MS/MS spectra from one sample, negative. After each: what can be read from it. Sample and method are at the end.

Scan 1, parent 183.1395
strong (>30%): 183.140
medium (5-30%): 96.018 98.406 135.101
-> Ion formula probably C11H19O2-. This scan alone may not settle the call. Retention time: 762 s. CE 40.

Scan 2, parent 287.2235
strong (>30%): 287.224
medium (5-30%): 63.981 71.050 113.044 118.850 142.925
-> Ion formula probably C16H31O4-. This scan alone may not settle the call. Retention time: 762 s. CE 40.

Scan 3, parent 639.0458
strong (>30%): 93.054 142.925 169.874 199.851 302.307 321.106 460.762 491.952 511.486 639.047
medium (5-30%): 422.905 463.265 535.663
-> Reads as inorganic or metal-containing ion. This scan alone may not settle the call. Retention time: 762 s. CE 40.

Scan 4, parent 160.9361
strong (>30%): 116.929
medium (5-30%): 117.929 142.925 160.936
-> Reads as inorganic or metal-containing ion. Retention time: 762 s. CE 40.

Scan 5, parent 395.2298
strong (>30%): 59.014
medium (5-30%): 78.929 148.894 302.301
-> Ion formula probably C18H35O9-. This scan alone may not settle the call. Retention time: 762 s. CE 40.
Annotated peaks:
- 59.014: C2H3O2-

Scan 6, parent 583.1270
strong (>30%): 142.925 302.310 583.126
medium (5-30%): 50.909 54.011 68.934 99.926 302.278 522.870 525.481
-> Reads as inorganic or metal-containing ion. This scan alone may not settle the call. Retention time: 763 s. CE 40.

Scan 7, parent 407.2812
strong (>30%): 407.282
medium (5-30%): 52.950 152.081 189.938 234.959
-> Ion formula probably C24H39O5-. Retention time: 764 s. CE 40.

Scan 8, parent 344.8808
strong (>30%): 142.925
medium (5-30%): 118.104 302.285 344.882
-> Reads as inorganic or metal-containing ion. This scan alone may not settle the call. Retention time: 765 s. CE 40.

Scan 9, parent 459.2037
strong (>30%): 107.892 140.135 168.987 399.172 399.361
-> Ion formula probably C25H31O8-. This scan alone may not settle the call. Much of the strong signal is not assigned to this ion. Retention time: 765 s. CE 40.

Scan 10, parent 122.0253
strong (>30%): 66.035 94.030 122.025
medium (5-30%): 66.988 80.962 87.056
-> Ranked ion formulas (unconfirmed): C6H4NO2- (58% of fragment height). If right, neutral C6H5NO2, [M-H]-. If C6H4NO2-: assigned ions: 94.030 C5H4NO-, 66.035 C4H4N-. Neutral losses: CO to 94.030. Retention time: 765 s. CE 40.

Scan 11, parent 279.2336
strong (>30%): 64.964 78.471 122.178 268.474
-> The ion is C18H31O2-. This scan alone may not settle the call. Much of the strong signal is not assigned to this ion. Retention time: 765 s. CE 40.

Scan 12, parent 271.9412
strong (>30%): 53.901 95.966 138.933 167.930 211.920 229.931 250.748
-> Reads as inorganic or metal-containing ion. Retention time: 766 s. CE 40.

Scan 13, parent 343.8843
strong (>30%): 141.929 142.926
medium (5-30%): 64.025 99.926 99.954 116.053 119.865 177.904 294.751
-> Reads as inorganic or metal-containing ion. The spectrum may be mixed. Retention time: 766 s. CE 40.

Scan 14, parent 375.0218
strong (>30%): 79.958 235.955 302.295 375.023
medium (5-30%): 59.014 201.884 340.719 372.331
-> Tentatively Cc1cc(N=Nc2c(O)ccc3ccccc23)c(S(=O)(=O)O)cc1Cl (C17H13ClN2O4S, [M-H]-). Retention time: 767 s. CE 40.

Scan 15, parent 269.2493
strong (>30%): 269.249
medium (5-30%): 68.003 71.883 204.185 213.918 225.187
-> The ion is C17H33O2-. The spectrum may be mixed. Retention time: 768 s. CE 40.

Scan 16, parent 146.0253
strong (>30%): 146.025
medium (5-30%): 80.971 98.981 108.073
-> Ion formula probably C8H4NO2-. Retention time: 768 s. CE 40.

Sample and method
Instrument: Thermo Q Exactive HF hybrid Orbitrap
Study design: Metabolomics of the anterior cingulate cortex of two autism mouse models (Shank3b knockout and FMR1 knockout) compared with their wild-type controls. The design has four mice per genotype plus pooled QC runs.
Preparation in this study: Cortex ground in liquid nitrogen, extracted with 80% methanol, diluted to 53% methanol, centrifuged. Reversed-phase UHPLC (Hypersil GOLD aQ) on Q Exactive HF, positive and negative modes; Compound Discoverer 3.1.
Run type: pooled QC
This injection: chromatography: Reversed phase; Thermo Hypersil GOLD aQ (100 x 2.1mm,1.9um); material: Brain cortex
Project: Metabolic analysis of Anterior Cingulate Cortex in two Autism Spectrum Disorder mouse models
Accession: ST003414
